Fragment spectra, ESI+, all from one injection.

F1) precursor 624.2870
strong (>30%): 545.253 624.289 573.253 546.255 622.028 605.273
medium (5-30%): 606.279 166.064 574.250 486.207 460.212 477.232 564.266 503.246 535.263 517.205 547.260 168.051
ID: Losses from the precursor: C2H4O2 to 564.266. Tentative formulas, best first: C34H40F2N3O6+, score 0.50. Retention time: 9.2 min.

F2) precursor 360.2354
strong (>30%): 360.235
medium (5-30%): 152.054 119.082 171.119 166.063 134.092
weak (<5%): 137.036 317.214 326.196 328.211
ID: Best ion formula, uncertain: C22H34NOS+. This scan alone may not settle the call. Retention time: 5.7 min.

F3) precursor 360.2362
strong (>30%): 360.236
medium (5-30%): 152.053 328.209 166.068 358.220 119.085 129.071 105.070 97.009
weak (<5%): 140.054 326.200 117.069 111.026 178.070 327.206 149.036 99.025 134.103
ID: [M+H]+ of C22H33NOS; a weak lead is Curacin D, C=CCC(CCC=CC=CCCC=CC1CSC(C2CC2C)=N1)OC or something close to it. (p = 0.50). Retention time: 10.8 min.
Chance of each structure for C22H33NOS [M+H]+: 35% Curacin D, C=CCC(CCC=CC=CCCC=CC1CSC(C2CC2C)=N1)OC; 20% C=CCC(CCC(C)=CC=CCCC=CC1CSC(C2CC2)=N1)OC; 15% C=CCC(O)CCC(C)=CC=CCCC=CC1CSC(C2CC2C)=N1; 30% not listed
Assigned peaks: m/z 99.025 C5H7S+; m/z 105.070 C8H9+; m/z 111.026 C6H7S+; m/z 117.069 C9H9+; m/z 119.085 C9H11+; m/z 152.053 C8H10NS+; m/z 166.068 C9H12NS+; m/z 328.209 C21H30NS+ loss of CH4O; m/z 360.236 precursor

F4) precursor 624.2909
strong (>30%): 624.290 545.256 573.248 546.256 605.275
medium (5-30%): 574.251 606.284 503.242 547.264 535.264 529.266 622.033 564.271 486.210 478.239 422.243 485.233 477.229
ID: Losses from the precursor: C2H4O2 to 564.271. Tentative formulas, best first: C33H42N3O9+, score 0.09. Retention time: 9.3 min.

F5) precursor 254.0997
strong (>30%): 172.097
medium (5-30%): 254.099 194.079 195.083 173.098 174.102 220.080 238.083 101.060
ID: C10H17NNaO5+; most likely C10H17NO5 as [M+Na]+. No structure assigned. (p = 0.88). Retention time: 10.3 min.
Chance of each structure for C10H17NO5 [M+Na]+: 42% 2-[acetyl(2-acetyloxyethyl)amino]ethyl acetate, CC(=O)OCCN(CCOC(C)=O)C(C)=O; 4% (2-acetamido-3-acetyloxybutyl) acetate, CC(=O)NC(COC(C)=O)C(C)OC(C)=O; 3% CC(=O)OCC(COC(C)=O)N(C)C(C)=O (in silico); 51% not listed
Assigned peaks: m/z 101.060 C5H9O2+; m/z 172.097 C8H14NO3+ loss of C2H3NaO2; m/z 194.079 C8H13NNaO3+ loss of C2H4O2; m/z 254.099 precursor

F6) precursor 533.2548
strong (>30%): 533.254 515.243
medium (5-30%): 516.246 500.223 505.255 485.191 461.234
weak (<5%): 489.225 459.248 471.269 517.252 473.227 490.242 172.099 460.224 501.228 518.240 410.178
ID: Best ion formula, uncertain: C33H33N4O3+. (p = 0.60). Retention time: 8.7 min.
Assigned peaks: m/z 460.224 C32H30NO2+ loss of CH3N3O; m/z 461.234 C30H29N4O+ loss of C3H4O2; m/z 500.223 C32H28N4O2+•; m/z 515.243 C33H31N4O2+ loss of H2O; m/z 533.254 precursor

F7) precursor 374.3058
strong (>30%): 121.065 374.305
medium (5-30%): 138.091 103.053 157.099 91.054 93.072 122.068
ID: C24H40NO2+; most likely C24H39NO2 as [M+H]+. No structure assigned. Likely class: Phenols. (p = 0.95). Retention time: 7.4 min.
Assigned peaks: m/z 91.054 C7H7+; m/z 103.053 C8H7+; m/z 121.065 C8H9O+; m/z 138.091 C8H12NO+; m/z 374.305 precursor

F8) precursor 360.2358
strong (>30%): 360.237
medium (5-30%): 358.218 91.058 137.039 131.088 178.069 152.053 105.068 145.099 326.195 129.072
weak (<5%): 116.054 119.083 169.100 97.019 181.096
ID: Best ion formula, uncertain: C22H34NOS+. Retention time: 10.3 min.

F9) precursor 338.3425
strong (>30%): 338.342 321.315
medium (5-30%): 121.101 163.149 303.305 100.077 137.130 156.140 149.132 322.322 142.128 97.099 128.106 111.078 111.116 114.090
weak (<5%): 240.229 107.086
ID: Likely the lipid FA 22:1 amide (C22H43NO, [M+H]+). (p = 0.78). Retention time: 10.1 min.
Assigned peaks: m/z 100.077 C5H10NO+; m/z 107.086 C8H11+; m/z 111.116 C8H15+; m/z 114.090 C6H12NO+; m/z 121.101 C9H13+; m/z 128.106 C7H14NO+; m/z 149.132 C11H17+; m/z 163.149 C12H19+; m/z 303.305 C22H39+ loss of H2O + NH3; m/z 321.315 C22H41O+ loss of NH3; m/z 338.342 precursor

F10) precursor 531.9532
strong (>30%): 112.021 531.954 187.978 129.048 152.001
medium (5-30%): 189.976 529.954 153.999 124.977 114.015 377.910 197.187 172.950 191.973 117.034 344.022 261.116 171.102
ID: Best ion formula, uncertain: C15H15BrN7O4S3+. (p = 0.51). Retention time: 5.0 min.
Assigned peaks: m/z 112.021 C5H6NS+; m/z 117.034 C8H5O+; m/z 129.048 C5H9N2S+; m/z 152.001 C3H6NO4S+; m/z 189.976 C6H6O3S2+•; m/z 531.954 precursor

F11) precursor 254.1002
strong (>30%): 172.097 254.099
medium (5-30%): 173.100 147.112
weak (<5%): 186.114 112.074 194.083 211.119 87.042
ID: C10H17NNaO5+; most likely C10H17NO5 as [M+Na]+. No structure assigned. This scan alone may not settle the call. (p = 0.71). Retention time: 10.8 min.
Chance of each structure for C10H17NO5 [M+Na]+: 25% 2-[acetyl(2-acetyloxyethyl)amino]ethyl acetate, CC(=O)OCCN(CCOC(C)=O)C(C)=O; 5% CC(=O)OC1CN2CCC(O)C2C(O)C1O; 3% (2-acetamido-3-acetyloxy-2-methylpropyl) acetate, CC(=O)NC(C)(COC(C)=O)COC(C)=O; 67% not listed
Assigned peaks: m/z 112.074 C4H11NNaO+; m/z 172.097 C8H14NO3+ loss of C2H3NaO2; m/z 254.099 precursor

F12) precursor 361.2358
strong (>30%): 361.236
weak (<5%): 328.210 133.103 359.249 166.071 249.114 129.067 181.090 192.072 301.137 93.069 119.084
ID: Ion formula C20H34NaO4+; adduct and structure open. This scan alone may not settle the call. Retention time: 5.5 min.

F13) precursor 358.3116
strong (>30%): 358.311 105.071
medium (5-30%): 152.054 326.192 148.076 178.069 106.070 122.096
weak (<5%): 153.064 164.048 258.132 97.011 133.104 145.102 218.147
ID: Best ion formula, uncertain: C24H40NO+. This scan alone may not settle the call. Retention time: 8.7 min.

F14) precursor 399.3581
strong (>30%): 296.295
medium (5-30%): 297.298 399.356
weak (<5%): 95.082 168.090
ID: [M+H]+ of C23H46N2O3; probably pendecamaine, CCCCCCCCCCCCCCCC(=O)NCCC[N+](C)(C)CC(=O)[O-] or a near isomer. (p = 0.80). Retention time: 5.0 min.
Chance of each structure for C23H46N2O3 [M+H]+: 80% pendecamaine, CCCCCCCCCCCCCCCC(=O)NCCC[N+](C)(C)CC(=O)[O-]; 20% not listed
Assigned peaks: m/z 296.295 C19H38NO+; m/z 399.356 precursor

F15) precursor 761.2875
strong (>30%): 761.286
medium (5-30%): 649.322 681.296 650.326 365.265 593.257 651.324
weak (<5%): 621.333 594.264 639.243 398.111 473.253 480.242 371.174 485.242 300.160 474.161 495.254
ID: Best ion formula, uncertain: C34H50N4NaO10S2+. Another ion of the same compound would help confirm this. (p = 0.77). Retention time: 4.7 min.

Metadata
Organism: Cyanobacteria
Acquired on: maXis
Study: Cyanobacteria Plate 32 33 34
